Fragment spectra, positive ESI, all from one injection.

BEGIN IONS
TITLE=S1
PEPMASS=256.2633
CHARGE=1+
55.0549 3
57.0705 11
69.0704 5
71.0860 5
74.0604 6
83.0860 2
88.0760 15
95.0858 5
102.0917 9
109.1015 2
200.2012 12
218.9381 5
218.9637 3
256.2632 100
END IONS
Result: [M+H]+ of C16H33NO; probably Palmitamide, CCCCCCCCCCCCCCCC(N)=O or a near isomer. Likely class: Fatty Acyls. RT = 0.2 min.
Possible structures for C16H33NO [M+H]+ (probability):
  42% Palmitamide, CCCCCCCCCCCCCCCC(N)=O
  58% other
Peak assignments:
  256.2632 = precursor
  200.2012 = C12H26NO+ (C4H8 lost)
  109.1015 = C8H13+
  102.0917 = C5H12NO+
  95.0858 = C7H11+
  88.0760 = C4H10NO+
  83.0860 = C6H11+
  74.0604 = C3H8NO+
  71.0860 = C5H11+
  69.0704 = C5H9+
  57.0705 = C4H9+
  55.0549 = C4H7+

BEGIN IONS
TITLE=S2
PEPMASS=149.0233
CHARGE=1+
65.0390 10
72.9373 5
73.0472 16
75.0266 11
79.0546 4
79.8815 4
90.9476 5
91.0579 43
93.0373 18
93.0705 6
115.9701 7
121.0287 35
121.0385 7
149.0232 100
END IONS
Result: Ion formula C8H5O3+; adduct and structure open. RT = 0.2 min

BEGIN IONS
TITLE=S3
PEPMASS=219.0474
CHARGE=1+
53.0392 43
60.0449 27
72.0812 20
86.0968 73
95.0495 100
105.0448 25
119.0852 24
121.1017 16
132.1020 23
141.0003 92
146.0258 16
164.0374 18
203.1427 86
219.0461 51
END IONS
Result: Losses from the precursor: C6H6 to 141.0003. Low-mass fragments fit 95.0495 C6H7O+. RT = 0.3 min

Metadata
MS platform: Q Exactive HF
Study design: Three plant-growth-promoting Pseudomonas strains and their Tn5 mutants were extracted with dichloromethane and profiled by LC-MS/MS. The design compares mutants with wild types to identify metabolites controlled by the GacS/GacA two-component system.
Run type: blank
Data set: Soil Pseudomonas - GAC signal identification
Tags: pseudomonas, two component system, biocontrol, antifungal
